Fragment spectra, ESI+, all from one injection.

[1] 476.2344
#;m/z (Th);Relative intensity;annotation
1;60.0449;6.85;C2H6NO+
2;70.0655;9.67;C4H8N+
3;72.0811;40.82;C4H10N+
4;74.0603;6.73;C3H8NO+
5;84.0447;15.38;C4H6NO+
6;84.0810;19.98;C5H10N+
7;86.0966;100.00;C5H12N+
8;101.0712;8.70;C4H9N2O+
9;102.0550;6.76;C4H8NO2+
10;110.0711;5.48;C5H8N3+
11;116.0709;5.99;C5H10NO2+
12;130.0865;5.00;C6H12NO2+
13;147.0768;4.79;C5H11N2O3+
14;159.0768;22.55;C6H11N2O3+
15;171.1136;4.90;C8H15N2O2+
16;173.1297;4.69;C8H17N2O2+
17;187.0714;8.70;C7H11N2O4+
18;201.1249;4.65;C9H17N2O3+
19;215.1396;6.56;C10H19N2O3+
20;229.1181;6.28;C10H17N2O4+
21;259.8606;4.62;
22;272.1255;6.68;
23;300.1545;6.82;C13H22N3O5+
24;371.1929;6.88;C16H27N4O6+
25;468.0872;4.47;
What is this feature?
Tentative composition C19H34N5O9+. tR 0.7 min.

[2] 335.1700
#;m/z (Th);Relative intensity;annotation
1;60.0450;24.39;C2H6NO+
2;70.0655;60.11;C4H8N+
3;72.0812;31.03;C4H10N+
4;84.0445;18.86;C4H6NO+
5;84.0810;41.11;C5H10N+
6;86.0967;100.00;C5H12N+
7;87.0553;4.50;C3H7N2O+
8;87.0998;4.96;
9;88.0396;16.16;C3H6NO2+
10;90.0553;7.78;C3H8NO2+
11;101.0702;6.63;C4H9N2O+
12;102.0550;5.79;C4H8NO2+
13;110.0713;22.78;C5H8N3+
14;115.0504;8.95;C4H7N2O2+
15;116.0704;15.77;C5H10NO2+
16;120.0805;8.31;C8H10N+
17;123.0554;53.81;C6H7N2O+
18;127.0865;6.56;C6H11N2O+
19;128.0702;6.18;C6H10NO2+
20;130.0501;19.65;C5H8NO3+
21;130.0865;7.11;C6H12NO2+
22;132.1020;38.09;C6H14NO2+
23;134.0809;8.17;C5H12NO3+
24;136.0756;6.23;C8H10NO+
25;147.1133;5.50;C6H15N2O2+
26;157.0612;23.01;C6H9N2O3+
27;173.1289;22.33;C8H17N2O2+
28;175.0715;45.90;C6H11N2O4+
29;201.1233;9.55;C9H17N2O3+
30;203.0662;24.43;
31;213.1232;57.42;C10H17N2O3+
32;214.1258;4.62;
33;235.1073;5.49;C12H15N2O3+
34;236.8683;4.59;
35;281.1498;19.34;C14H21N2O4+ (loss of C2H2N2)
36;335.1658;15.58;
What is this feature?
Likely formula C16H22N4O4 ([M+H]+, ion C16H23N4O4+). A better scan would help confirm this. tR 0.7 min.
Ranked candidates for C16H22N4O4 [M+H]+: 0.18 O=C(O)C1CCCN1C(=O)C1CCCN1C(=O)CCc1cnc[nH]1 (in silico); 0.82 something else

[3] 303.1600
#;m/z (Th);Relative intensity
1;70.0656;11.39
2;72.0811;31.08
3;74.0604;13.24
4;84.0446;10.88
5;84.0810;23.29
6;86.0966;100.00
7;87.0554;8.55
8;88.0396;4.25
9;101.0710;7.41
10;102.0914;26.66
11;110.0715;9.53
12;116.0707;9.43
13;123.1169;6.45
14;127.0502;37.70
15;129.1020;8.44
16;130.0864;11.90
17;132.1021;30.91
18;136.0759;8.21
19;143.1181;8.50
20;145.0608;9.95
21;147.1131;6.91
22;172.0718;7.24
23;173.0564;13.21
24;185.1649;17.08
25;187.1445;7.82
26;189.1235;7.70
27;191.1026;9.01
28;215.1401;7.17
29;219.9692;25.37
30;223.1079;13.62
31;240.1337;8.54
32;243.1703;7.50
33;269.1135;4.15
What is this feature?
Small ions: 123.1169 C9H15+, 116.0707 C5H10NO2+, 101.0710 C4H9N2O+, 87.0554 C3H7N2O+, 86.0966 C5H12N+, 84.0810 C5H10N+, 84.0446 C4H6NO+, 74.0604 C3H8NO+, 72.0811 C4H10N+, 70.0656 C4H8N+. Possible markers: 86.0966 (leucine or isoleucine immonium), 84.0810 (lysine or pipecolate immonium). tR 0.8 min.

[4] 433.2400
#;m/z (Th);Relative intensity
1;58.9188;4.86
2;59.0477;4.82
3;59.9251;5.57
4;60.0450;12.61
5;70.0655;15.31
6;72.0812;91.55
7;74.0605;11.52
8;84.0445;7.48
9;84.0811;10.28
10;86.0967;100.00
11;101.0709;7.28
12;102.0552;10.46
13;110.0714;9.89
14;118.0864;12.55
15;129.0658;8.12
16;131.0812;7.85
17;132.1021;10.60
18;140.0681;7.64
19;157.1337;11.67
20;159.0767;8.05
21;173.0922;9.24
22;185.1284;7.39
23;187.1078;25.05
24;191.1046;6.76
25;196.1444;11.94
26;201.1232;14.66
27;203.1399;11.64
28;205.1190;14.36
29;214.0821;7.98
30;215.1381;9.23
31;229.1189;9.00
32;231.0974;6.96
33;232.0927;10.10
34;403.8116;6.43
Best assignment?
Small ions: 131.0812 C5H11N2O2+, 118.0864 C5H12NO2+, 102.0552 C4H8NO2+, 101.0709 C4H9N2O+, 86.0967 C5H12N+, 84.0811 C5H10N+, 84.0445 C4H6NO+, 74.0605 C3H8NO+, 72.0812 C4H10N+, 70.0655 C4H8N+, 60.0450 C2H6NO+. Possible markers: 86.0967 (leucine or isoleucine immonium), 70.0655 (proline immonium). tR 0.9 min.

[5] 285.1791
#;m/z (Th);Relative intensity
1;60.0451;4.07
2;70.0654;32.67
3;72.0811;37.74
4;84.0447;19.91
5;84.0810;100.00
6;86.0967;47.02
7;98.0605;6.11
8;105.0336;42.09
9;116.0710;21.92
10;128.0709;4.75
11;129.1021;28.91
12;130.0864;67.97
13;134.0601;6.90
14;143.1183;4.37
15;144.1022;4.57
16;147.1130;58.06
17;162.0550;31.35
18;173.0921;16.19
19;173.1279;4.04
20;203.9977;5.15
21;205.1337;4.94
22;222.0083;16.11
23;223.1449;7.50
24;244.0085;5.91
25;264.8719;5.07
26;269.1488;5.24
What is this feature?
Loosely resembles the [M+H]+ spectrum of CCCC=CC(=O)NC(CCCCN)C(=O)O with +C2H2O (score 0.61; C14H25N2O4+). Tentative formulas, best first: C14H25N2O4+, score 0.17. Small ions: 116.0710 C5H10NO2+, 86.0967 C5H12N+, 84.0810 C5H10N+, 84.0447 C4H6NO+, 72.0811 C4H10N+, 70.0654 C4H8N+. Possible markers: 86.0967 (leucine or isoleucine immonium), 84.0810 (lysine or pipecolate immonium), 84.0447 (glutamate or glutamine fragment). tR 0.9 min.

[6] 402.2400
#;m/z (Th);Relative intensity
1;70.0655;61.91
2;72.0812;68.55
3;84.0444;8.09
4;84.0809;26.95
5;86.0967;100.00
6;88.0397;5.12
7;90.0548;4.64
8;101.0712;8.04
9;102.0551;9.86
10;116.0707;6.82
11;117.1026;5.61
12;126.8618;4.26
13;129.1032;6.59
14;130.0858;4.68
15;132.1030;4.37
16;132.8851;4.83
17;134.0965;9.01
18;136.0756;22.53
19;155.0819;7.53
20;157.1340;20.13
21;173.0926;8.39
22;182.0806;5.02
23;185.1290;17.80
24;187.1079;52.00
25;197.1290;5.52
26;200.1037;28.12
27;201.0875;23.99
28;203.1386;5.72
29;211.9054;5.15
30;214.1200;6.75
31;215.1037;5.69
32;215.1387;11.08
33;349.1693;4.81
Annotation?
Small ions: 134.0965 C9H12N+, 129.1032 C6H13N2O+, 117.1026 C5H13N2O+, 116.0707 C5H10NO2+, 102.0551 C4H8NO2+, 101.0712 C4H9N2O+, 88.0397 C3H6NO2+, 86.0967 C5H12N+, 84.0809 C5H10N+, 84.0444 C4H6NO+, 72.0812 C4H10N+, 70.0655 C4H8N+. Possible markers: 86.0967 (leucine or isoleucine immonium), 84.0809 (lysine or pipecolate immonium), 70.0655 (proline immonium). tR 0.9 min.

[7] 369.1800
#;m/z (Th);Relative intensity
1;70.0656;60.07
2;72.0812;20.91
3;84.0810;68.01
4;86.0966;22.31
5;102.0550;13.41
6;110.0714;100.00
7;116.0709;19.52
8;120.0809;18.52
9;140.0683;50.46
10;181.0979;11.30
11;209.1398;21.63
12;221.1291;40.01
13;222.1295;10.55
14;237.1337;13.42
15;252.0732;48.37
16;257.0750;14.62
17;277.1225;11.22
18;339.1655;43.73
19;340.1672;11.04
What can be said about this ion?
Small ions: 120.0809 C8H10N+, 116.0709 C5H10NO2+, 102.0550 C4H8NO2+, 86.0966 C5H12N+, 84.0810 C5H10N+, 72.0812 C4H10N+, 70.0656 C4H8N+. Possible markers: 120.0809 (phenylalanine immonium), 86.0966 (leucine or isoleucine immonium), 84.0810 (lysine or pipecolate immonium). tR 0.9 min.

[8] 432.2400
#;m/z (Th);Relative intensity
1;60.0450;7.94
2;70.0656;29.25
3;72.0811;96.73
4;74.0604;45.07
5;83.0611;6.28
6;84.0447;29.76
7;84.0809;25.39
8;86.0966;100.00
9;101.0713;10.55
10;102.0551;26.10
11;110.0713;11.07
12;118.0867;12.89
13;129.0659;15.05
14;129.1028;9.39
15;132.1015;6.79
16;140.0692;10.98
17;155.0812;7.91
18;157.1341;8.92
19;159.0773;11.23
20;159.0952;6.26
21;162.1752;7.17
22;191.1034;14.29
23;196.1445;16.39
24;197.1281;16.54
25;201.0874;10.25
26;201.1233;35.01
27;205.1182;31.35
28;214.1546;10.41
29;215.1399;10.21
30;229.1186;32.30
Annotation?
Small ions: 118.0867 C5H12NO2+, 102.0551 C4H8NO2+, 101.0713 C4H9N2O+, 86.0966 C5H12N+, 84.0809 C5H10N+, 84.0447 C4H6NO+, 83.0611 C4H7N2+, 74.0604 C3H8NO+, 72.0811 C4H10N+, 70.0656 C4H8N+, 60.0450 C2H6NO+. Possible markers: 86.0966 (leucine or isoleucine immonium), 84.0809 (lysine or pipecolate immonium), 84.0447 (glutamate or glutamine fragment). tR 1.0 min.

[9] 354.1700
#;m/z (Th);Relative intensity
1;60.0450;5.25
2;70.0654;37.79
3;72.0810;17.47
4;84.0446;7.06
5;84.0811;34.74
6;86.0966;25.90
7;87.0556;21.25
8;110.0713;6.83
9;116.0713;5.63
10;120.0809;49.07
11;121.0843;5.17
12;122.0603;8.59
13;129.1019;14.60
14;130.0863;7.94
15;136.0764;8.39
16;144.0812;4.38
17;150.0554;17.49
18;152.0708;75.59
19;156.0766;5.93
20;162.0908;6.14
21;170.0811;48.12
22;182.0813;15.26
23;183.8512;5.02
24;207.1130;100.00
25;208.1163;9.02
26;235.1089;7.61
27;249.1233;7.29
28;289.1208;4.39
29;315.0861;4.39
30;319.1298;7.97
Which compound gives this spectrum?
Small ions: 136.0764 C8H10NO+, 120.0809 C8H10N+, 116.0713 C5H10NO2+, 87.0556 C3H7N2O+, 86.0966 C5H12N+, 84.0811 C5H10N+, 84.0446 C4H6NO+, 72.0810 C4H10N+, 70.0654 C4H8N+, 60.0450 C2H6NO+. Possible markers: 120.0809 (phenylalanine immonium), 86.0966 (leucine or isoleucine immonium), 84.0811 (lysine or pipecolate immonium). tR 1.0 min.

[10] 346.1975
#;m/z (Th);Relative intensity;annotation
1;70.0657;13.20;C4H8N+
2;72.0811;90.82;C4H10N+
3;84.0444;21.46;C4H6NO+
4;84.0810;30.20;C5H10N+
5;86.0352;17.25;
6;86.0966;71.58;C5H12N+
7;87.0556;6.71;C3H7N2O+
8;102.0550;16.38;C4H8NO2+
9;110.0713;5.10;C5H8N3+
10;118.0864;70.65;C5H12NO2+
11;119.0491;5.17;C8H7O+
12;129.1020;26.37;C6H13N2O+
13;132.0447;12.04;C8H6NO+
14;136.0758;100.00;C8H10NO+
15;137.0792;10.68;
16;155.1180;4.35;C8H15N2O+
17;156.1020;10.74;C8H14NO2+
18;157.1339;28.30;C8H17N2O+
19;161.0923;14.79;C6H13N2O3+
20;173.1289;6.90;C8H17N2O2+
21;183.1131;59.18;C9H15N2O2+
22;185.1286;20.15;C9H17N2O2+
23;201.1233;53.81;C9H17N2O3+
24;211.1085;6.88;C10H15N2O3+
25;216.0979;5.45;C8H14N3O4+
26;229.1189;6.14;C10H17N2O4+
27;285.0984;33.96;
Identity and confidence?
Tentative composition C15H28N3O6+. tR 1.0 min.
Ranked candidates for C15H27N3O6 [M+H]+: 0.07 Leu-Asp-Val, CC(C)CC(N)C(=O)NC(CC(=O)O)C(=O)NC(C(=O)O)C(C)C; 0.06 Asp-Ile-Val, CCC(C)C(NC(=O)C(N)CC(=O)O)C(=O)NC(C(=O)O)C(C)C; 0.06 Glu-Val-Val, CC(C)C(NC(=O)C(NC(=O)C(N)CCC(=O)O)C(C)C)C(=O)O; 0.06 Ile-Asp-Val, CCC(C)C(N)C(=O)NC(CC(=O)O)C(=O)NC(C(=O)O)C(C)C; 0.75 something else

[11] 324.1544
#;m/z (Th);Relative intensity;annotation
1;51.9511;4.98;
2;60.0452;4.16;C2H6NO+
3;60.0562;22.36;
4;70.0656;18.84;C4H8N+
5;72.0811;34.79;C4H10N+
6;74.0601;13.64;C3H8NO+
7;84.0446;20.79;C4H6NO+
8;84.0809;38.43;C5H10N+
9;86.0967;37.21;C5H12N+
10;87.0556;6.64;C3H7N2O+
11;90.0551;5.09;C3H8NO2+
12;101.0712;5.20;C4H9N2O+
13;116.0703;6.37;C5H10NO2+
14;120.0809;100.00;C8H10N+
15;121.0840;8.60;
16;129.1026;19.25;C6H13N2O+
17;130.0865;20.02;C6H12NO2+
18;130.0971;4.12;C5H12N3O+
19;136.0763;6.40;C8H10NO+
20;147.1129;8.16;C6H15N2O2+
21;162.0922;6.38;C10H12NO+
22;177.1024;49.54;C10H13N2O+
23;181.2021;4.21;
24;205.0980;4.12;C11H13N2O2+
25;207.1130;69.53;C11H15N2O2+
26;208.1171;5.43;
27;221.1284;5.94;C12H17N2O2+
28;235.1086;8.24;C12H15N2O3+ (loss of C3H7NO2)
29;249.1251;5.62;C13H17N2O3+ (loss of C2H5NO2)
30;270.1141;5.22;
31;306.1447;7.01;C15H20N3O4+ (loss of H2O)
Best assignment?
Likely formula C15H21N3O5 ([M+H]+, ion C15H22N3O5+). tR 1.0 min.
Ranked candidates for C15H21N3O5 [M+H]+: 0.25 Gly-Phe-Thr, CC(O)C(NC(=O)C(Cc1ccccc1)NC(=O)CN)C(=O)O; 0.03 Phe-Gly-Thr, CC(O)C(NC(=O)CNC(=O)C(N)Cc1ccccc1)C(=O)O; 0.72 something else

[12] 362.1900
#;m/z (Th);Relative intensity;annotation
1;57.0705;27.81;C4H9+
2;70.0656;16.31;C4H8N+
3;72.0811;35.16;C4H10N+
4;74.0604;49.68;C3H8NO+
5;84.0447;18.40;C4H6NO+
6;84.0811;22.36;C5H10N+
7;86.0966;100.00;C5H12N+
8;90.9765;5.00;
9;101.0713;7.73;C4H9N2O+
10;102.0552;20.62;C4H8NO2+
11;110.0715;19.97;C5H8N3+
12;116.0711;4.86;C5H10NO2+
13;120.0811;5.43;C8H10N+
14;130.0499;5.01;C5H8NO3+
15;130.0869;6.99;C6H12NO2+
16;132.1021;47.51;C6H14NO2+
17;140.0700;30.15;C7H10NO2+
18;143.1182;8.22;C7H15N2O+
19;149.0238;9.34;C8H5O3+
20;156.0772;22.19;C6H10N3O2+
21;158.0818;6.93;
22;168.0660;9.28;C8H10NO3+
23;173.1288;7.45;C8H17N2O2+
24;185.0928;19.86;C8H13N2O3+
25;197.1300;5.80;C10H17N2O2+
26;200.1281;9.03;C10H18NO3+
27;203.1031;58.64;C8H15N2O4+
28;212.1042;5.20;
29;213.0863;9.17;C9H13N2O4+
30;215.1387;5.68;C10H19N2O3+
31;219.1344;8.21;C9H19N2O4+
32;230.1135;6.96;C9H16N3O4+
33;231.0980;46.92;C9H15N2O5+
34;232.1726;6.05;
35;243.1339;5.78;C11H19N2O4+
36;309.1816;17.99;
Best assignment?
[M+H]+ of C15H27N3O7; a weak lead is Thr-Glu-Ile, CCC(C)C(NC(=O)C(CCC(=O)O)NC(=O)C(N)C(C)O)C(=O)O or something close to it. Class: Polypeptides. tR 1.1 min.
Ranked candidates for C15H27N3O7 [M+H]+: 0.25 Thr-Glu-Leu, CC(C)CC(NC(=O)C(CCC(=O)O)NC(=O)C(N)C(C)O)C(=O)O; 0.09 Thr-Glu-Ile, CCC(C)C(NC(=O)C(CCC(=O)O)NC(=O)C(N)C(C)O)C(=O)O; 0.66 something else

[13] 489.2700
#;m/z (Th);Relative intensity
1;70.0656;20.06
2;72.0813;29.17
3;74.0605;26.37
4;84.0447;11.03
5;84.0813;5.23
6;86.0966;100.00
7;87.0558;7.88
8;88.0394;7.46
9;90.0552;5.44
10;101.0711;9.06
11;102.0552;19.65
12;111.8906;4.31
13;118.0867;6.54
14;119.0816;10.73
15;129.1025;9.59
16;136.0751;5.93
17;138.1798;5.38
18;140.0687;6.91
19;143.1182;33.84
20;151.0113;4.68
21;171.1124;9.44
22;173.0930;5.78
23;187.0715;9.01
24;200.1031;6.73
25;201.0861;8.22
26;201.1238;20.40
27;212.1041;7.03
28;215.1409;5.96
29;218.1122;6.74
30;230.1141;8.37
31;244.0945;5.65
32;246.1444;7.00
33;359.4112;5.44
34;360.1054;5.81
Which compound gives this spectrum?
Small ions: 118.0867 C5H12NO2+, 102.0552 C4H8NO2+, 101.0711 C4H9N2O+, 90.0552 C3H8NO2+, 88.0394 C3H6NO2+, 87.0558 C3H7N2O+, 86.0966 C5H12N+, 84.0813 C5H10N+, 84.0447 C4H6NO+, 74.0605 C3H8NO+, 72.0813 C4H10N+, 70.0656 C4H8N+. Possible markers: 86.0966 (leucine or isoleucine immonium), 70.0656 (proline immonium). tR 1.1 min.

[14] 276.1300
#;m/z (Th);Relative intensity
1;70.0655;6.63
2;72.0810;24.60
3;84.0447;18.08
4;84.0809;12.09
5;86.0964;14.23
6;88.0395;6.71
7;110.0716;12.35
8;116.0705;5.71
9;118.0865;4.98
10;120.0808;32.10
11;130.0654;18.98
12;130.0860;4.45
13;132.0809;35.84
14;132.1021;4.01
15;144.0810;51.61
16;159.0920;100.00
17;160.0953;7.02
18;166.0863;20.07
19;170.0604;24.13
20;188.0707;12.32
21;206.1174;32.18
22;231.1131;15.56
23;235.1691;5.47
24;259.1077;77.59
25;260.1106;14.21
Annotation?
Small ions: 132.0809 C9H10N+, 120.0808 C8H10N+, 116.0705 C5H10NO2+, 88.0395 C3H6NO2+, 86.0964 C5H12N+, 84.0809 C5H10N+, 84.0447 C4H6NO+, 72.0810 C4H10N+, 70.0655 C4H8N+. Possible markers: 120.0808 (phenylalanine immonium), 84.0447 (glutamate or glutamine fragment). tR 1.2 min.

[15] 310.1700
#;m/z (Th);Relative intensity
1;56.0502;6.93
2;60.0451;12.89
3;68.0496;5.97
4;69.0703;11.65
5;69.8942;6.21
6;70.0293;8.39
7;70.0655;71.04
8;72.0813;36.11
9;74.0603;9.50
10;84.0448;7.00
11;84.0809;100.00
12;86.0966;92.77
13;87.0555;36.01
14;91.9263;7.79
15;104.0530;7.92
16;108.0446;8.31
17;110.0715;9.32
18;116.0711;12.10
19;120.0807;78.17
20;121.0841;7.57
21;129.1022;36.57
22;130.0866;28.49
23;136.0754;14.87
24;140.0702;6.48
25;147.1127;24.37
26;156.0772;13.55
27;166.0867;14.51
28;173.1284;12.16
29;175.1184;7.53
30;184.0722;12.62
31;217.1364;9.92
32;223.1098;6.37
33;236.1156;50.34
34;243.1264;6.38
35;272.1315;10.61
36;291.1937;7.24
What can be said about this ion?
Small ions: 120.0807 C8H10N+, 116.0711 C5H10NO2+, 87.0555 C3H7N2O+, 86.0966 C5H12N+, 84.0809 C5H10N+, 84.0448 C4H6NO+, 74.0603 C3H8NO+, 72.0813 C4H10N+, 70.0655 C4H8N+, 70.0293 C3H4NO+, 69.0703 C5H9+, 68.0496 C4H6N+, 60.0451 C2H6NO+, 56.0502 C3H6N+. Possible markers: 120.0807 (phenylalanine immonium), 84.0809 (lysine or pipecolate immonium), 70.0655 (proline immonium). tR 1.2 min.

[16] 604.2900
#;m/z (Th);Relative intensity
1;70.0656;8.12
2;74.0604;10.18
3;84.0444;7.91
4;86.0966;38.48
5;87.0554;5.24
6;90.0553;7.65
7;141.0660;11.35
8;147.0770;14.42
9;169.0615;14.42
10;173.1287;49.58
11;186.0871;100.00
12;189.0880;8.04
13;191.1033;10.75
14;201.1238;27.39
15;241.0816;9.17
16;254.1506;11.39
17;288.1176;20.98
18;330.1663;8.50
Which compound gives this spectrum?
Small ions: 90.0553 C3H8NO2+, 87.0554 C3H7N2O+, 86.0966 C5H12N+, 84.0444 C4H6NO+, 74.0604 C3H8NO+, 70.0656 C4H8N+. Possible markers: 86.0966 (leucine or isoleucine immonium). tR 1.3 min.

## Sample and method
Organism: Mus musculus
MS platform: Q Exactive
Preparation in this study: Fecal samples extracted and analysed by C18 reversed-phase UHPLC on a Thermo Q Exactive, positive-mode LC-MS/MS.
This injection: treatment: sleep disruption; medium: regular chow diet; latitude and longitude as deposited: 42.06 N, 87.67 W; strain: C57BL/6N; time: day 4 of sleep disruption; method: C18 RP UHPLC, Q Exactive, positive mode; material: feces
Dataset: ONR MouseStudy
MassIVE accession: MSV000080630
